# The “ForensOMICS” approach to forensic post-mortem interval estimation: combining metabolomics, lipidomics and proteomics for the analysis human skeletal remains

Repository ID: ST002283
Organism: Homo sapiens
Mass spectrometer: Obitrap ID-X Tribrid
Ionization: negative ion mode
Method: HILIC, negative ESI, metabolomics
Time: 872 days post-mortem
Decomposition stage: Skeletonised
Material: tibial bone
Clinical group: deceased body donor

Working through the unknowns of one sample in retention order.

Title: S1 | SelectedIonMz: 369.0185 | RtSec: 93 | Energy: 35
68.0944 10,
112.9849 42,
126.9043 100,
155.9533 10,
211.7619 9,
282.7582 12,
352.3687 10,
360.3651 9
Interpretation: Reads as inorganic or metal-containing ion. Confidence 0.65. The spectrum may be mixed.

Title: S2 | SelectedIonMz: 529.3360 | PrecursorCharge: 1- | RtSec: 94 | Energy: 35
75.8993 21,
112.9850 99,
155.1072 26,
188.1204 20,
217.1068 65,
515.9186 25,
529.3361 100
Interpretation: Best ion formula, uncertain: C28H49O9-. This ion alone may not settle the call. The spectrum may be mixed.

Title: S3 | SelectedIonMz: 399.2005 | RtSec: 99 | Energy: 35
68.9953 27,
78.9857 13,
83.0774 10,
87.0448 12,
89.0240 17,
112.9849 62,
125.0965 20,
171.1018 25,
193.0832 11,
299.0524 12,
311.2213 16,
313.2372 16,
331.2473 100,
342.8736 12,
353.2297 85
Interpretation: Unassigned. The spectrum may be mixed.

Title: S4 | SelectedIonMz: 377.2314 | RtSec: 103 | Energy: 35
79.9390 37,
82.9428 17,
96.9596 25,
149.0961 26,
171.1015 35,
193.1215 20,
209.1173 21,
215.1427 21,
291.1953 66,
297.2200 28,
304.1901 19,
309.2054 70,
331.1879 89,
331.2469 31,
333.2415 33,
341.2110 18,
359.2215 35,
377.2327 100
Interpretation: Neutral losses: H2O to 359.2215, CO2 to 333.2415, C2H6O to 331.1879. Candidate ion formulas, none certain: C22H33O5-, score 0.86. Top candidate: [M-H]- of C22H34O5. Assuming C22H33O5-: fragments: 359.2215 C22H31O4-, 341.2110 C22H29O3-, 333.2415 C21H33O3-, 331.1879 C20H27O4-, 309.2054 C18H29O4-, 297.2200 C21H29O-, 291.1953 C18H27O3-, 215.1427 C15H19O-, 209.1173 C12H17O3-, 193.1215 C12H17O2-, 171.1015 C9H15O3-, 149.0961 C10H13O-. The spectrum may be mixed.

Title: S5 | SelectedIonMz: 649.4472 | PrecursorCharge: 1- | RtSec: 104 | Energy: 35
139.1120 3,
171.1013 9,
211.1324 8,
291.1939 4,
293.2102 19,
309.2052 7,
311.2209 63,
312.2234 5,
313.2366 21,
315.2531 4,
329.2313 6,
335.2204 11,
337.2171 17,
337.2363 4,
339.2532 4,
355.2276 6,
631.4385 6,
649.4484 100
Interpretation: Candidate ion formulas, none certain: C41H61O6-, score 0.79. Top candidate: [M-H]- of C41H62O6. Assuming C41H61O6-: fragments: 631.4385 C41H59O5-, 355.2276 C23H31O3-, 339.2532 C20H35O4-, 337.2363 C20H33O4-, 337.2171 C23H29O2-, 335.2204 C20H31O4-, 329.2313 C18H33O5-, 315.2531 C18H35O4-, 313.2366 C18H33O4-, 311.2209 C18H31O4-, 309.2052 C18H29O4-, 293.2102 C18H29O3-, 291.1939 C18H27O3-, 211.1324 C12H19O3-, 171.1013 C9H15O3-, 139.1120 C9H15O-.

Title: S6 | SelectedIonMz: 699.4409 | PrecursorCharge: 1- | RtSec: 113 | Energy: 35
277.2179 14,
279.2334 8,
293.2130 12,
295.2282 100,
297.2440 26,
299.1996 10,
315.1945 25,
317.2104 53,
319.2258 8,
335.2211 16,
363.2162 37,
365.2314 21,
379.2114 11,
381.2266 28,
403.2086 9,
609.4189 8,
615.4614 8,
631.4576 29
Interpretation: Candidate ion formulas, none certain: C41H64O7P-, score 0.34.

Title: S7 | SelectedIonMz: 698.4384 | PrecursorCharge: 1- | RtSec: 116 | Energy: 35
118.9423 3,
119.0363 4 (C5H3N4-),
277.2182 5 (C18H29O2-),
291.1995 6,
293.2126 11 (C18H29O3-),
294.2162 11,
295.2282 21 (C18H31O3-),
296.2314 7,
297.2429 7 (C18H33O3-),
305.2157 7 (C13H29N4O4-),
315.1945 8,
316.1990 5,
363.2147 5,
364.2198 8,
413.2867 7,
608.4163 100,
630.4462 5 (C31H60N5O8-),
670.2540 3
Interpretation: Best ion formula, uncertain: C33H60N7O9-. A better scan would help confirm this. Confidence 0.75.

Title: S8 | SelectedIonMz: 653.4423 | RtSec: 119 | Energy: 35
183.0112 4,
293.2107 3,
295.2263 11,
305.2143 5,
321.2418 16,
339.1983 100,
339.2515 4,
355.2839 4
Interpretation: Candidate ion formulas, none certain: C37H65O7S-, score 0.10.

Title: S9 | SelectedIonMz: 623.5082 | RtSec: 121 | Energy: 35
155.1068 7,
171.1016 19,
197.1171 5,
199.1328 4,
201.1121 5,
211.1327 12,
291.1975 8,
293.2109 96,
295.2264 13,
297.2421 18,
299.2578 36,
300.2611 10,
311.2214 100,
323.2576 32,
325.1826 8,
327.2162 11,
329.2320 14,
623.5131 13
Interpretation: Candidate ion formulas, none certain: C34H71O9-, score 0.16. The spectrum may be mixed.

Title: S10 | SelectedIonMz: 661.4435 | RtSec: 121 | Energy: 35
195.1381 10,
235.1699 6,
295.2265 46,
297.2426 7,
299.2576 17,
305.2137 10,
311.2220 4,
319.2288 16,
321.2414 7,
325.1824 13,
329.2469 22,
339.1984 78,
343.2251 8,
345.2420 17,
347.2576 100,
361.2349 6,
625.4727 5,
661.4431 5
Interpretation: Candidate ion formulas, none certain: C42H61O6-, score 0.22. The spectrum may be mixed.

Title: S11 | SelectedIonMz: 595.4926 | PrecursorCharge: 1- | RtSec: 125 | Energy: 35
295.2265 57 (C18H31O3-),
296.2298 50,
297.2420 28 (C18H33O3-),
298.2455 26,
299.2577 100 (C18H35O3-),
300.2610 91
Interpretation: Best ion formula, uncertain: C36H67O6-. Confidence 0.69.

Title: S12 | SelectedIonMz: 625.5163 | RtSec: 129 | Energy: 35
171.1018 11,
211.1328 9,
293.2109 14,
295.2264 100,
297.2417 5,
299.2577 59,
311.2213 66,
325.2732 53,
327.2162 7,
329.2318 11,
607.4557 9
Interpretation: Candidate ion formulas, none certain: C36H69N2O6-, score 0.09.

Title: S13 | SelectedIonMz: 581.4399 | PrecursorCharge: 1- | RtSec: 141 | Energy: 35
111.0808 17 (C7H11O-),
125.0966 14 (C8H13O-),
157.0862 28 (C8H13O3-),
171.1017 29 (C9H15O3-),
183.1016 8 (C10H15O3-),
185.1173 53 (C10H17O3-),
209.1173 16 (C12H17O3-),
253.2161 21 (C16H29O2-),
267.1953 100 (C16H27O3-),
269.2108 34 (C16H29O3-),
283.1901 34 (C16H27O4-),
293.2112 14 (C18H29O3-),
295.2263 98 (C18H31O3-),
297.2420 32 (C18H33O3-),
311.2212 44 (C18H31O4-),
313.2374 8 (C18H33O4-),
327.2161 56 (C18H31O5-),
581.4409 70 (precursor)
Interpretation: Best ion formula, uncertain: C34H61O7-. Confidence 0.54.

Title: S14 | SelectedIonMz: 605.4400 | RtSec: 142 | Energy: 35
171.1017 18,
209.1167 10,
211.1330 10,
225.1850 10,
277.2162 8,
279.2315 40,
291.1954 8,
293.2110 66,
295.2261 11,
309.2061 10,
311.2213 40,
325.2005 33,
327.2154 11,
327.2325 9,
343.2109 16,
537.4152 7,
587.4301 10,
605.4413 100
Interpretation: Neutral losses: H2O to 587.4301. Candidate ion formulas, none certain: C36H61O7-, score 0.67; C31H61N2O9-, score 0.17. Top candidate: [M-H]- of C36H62O7. Assuming C36H61O7-: peaks explained: 587.4301 C36H59O6-, 537.4152 C32H57O6-, 343.2109 C18H31O6-, 327.2325 C22H31O2-, 327.2154 C18H31O5-, 325.2005 C18H29O5-, 311.2213 C18H31O4-, 309.2061 C18H29O4-, 295.2261 C18H31O3-, 293.2110 C18H29O3-, 291.1954 C18H27O3-, 279.2315 C18H31O2-, 277.2162 C18H29O2-, 225.1850 C14H25O2-, 211.1330 C12H19O3-, 209.1167 C12H17O3-, 171.1017 C9H15O3-.

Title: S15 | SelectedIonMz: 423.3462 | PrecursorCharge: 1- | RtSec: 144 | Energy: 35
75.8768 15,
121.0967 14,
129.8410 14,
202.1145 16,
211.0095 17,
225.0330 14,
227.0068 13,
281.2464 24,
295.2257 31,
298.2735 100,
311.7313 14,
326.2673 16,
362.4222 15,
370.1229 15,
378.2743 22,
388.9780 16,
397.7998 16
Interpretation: Best ion formula, uncertain: C26H47O4-. This ion alone may not settle the call. Some main peaks are unassigned, so the spectrum may be mixed.

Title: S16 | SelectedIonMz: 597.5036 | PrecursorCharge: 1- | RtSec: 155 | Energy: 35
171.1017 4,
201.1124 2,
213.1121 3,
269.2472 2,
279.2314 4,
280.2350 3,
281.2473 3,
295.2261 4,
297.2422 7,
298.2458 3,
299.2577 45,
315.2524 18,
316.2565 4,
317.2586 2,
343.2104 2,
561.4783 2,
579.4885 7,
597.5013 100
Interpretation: Ion C36H67O6-, likely [M-H]- of C36H68O6; structure open. The selected precursor is its M+2 isotope peak. Confidence 0.80.

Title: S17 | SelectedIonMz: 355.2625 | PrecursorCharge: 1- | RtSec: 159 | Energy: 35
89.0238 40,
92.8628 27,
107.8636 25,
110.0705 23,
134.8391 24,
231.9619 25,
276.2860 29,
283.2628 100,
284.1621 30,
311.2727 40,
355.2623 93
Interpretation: Neutral losses: CO2 to 311.2727. The spectrum may be mixed.

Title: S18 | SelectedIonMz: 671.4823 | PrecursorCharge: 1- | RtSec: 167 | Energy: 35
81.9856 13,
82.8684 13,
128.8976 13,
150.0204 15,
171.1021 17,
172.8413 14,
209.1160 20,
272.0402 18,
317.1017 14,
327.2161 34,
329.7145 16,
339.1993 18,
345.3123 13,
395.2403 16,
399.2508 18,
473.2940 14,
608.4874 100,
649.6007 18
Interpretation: Candidate ion formulas, none certain: C36H67N2O9-, score 0.18.

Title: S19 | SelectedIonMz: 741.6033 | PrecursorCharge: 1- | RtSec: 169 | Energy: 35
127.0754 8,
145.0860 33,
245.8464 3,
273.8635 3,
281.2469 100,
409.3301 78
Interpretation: Candidate ion formulas, none certain: C47H81O6-, score 0.67. Top candidate: [M-H]- of C47H82O6. Assuming C47H81O6-: main product ions: 409.3301 C25H45O4-, 281.2469 C18H33O2-, 145.0860 C7H13O3-, 127.0754 C7H11O2-.

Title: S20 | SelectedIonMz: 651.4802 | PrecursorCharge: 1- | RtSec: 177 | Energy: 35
157.0860 6 (C8H13O3-),
171.1019 7 (C9H15O3-),
187.0965 5 (C9H15O4-),
256.1920 5,
279.2319 10 (C18H31O2-),
281.2473 100 (C18H33O2-),
324.3297 5,
326.1718 9,
327.2162 20 (C18H31O5-),
343.2100 5 (C18H31O6-),
345.2280 7 (C18H33O6-),
349.2346 50 (C21H33O4-),
371.2419 51 (C20H35O6-),
373.2589 5 (C20H37O6-),
585.4842 26,
597.3809 5,
607.4568 24 (C36H63O7-),
609.4718 6 (C36H65O7-)
Interpretation: Best ion formula, uncertain: C38H67O8-. This ion alone may not settle the call. Confidence 0.62.

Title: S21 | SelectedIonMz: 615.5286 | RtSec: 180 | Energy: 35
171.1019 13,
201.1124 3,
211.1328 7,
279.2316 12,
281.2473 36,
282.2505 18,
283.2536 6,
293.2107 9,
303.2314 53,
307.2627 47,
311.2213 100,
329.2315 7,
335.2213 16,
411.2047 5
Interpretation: Candidate ion formulas, none certain: C35H71N2O6-, score 0.25. The spectrum may be mixed.

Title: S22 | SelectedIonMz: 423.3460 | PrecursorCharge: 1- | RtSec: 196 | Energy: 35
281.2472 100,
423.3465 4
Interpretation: Candidate ion formulas, none certain: C26H47O4-, score 0.38.

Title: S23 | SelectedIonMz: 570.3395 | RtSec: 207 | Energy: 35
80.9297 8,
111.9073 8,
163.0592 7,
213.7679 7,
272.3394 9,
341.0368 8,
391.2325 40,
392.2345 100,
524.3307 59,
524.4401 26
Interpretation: Neutral losses: CH2O2 to 524.3307. Candidate ion formulas, none certain: C26H53NO10P-, score 0.30; C28H48N3O9-, score 0.11.

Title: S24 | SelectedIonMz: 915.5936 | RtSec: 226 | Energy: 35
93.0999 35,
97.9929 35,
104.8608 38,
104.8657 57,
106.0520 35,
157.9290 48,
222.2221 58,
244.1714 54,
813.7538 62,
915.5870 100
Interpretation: Best ion formula, uncertain: C56H83O10-. This ion alone may not settle the call. Some main peaks are unassigned, so the spectrum may be mixed.

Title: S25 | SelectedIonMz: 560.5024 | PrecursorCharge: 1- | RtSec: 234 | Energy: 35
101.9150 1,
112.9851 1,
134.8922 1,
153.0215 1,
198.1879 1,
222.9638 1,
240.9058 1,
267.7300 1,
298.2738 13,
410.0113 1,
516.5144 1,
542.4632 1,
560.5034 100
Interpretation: Neutral losses: CO2 to 516.5144. Candidate ion formulas, none certain: C36H66NO3-, score 0.56. Top candidate: [M-H]- of C36H67NO3. Assuming C36H66NO3-: assigned ions: 516.5144 C35H66NO-, 298.2738 C18H36NO2-.
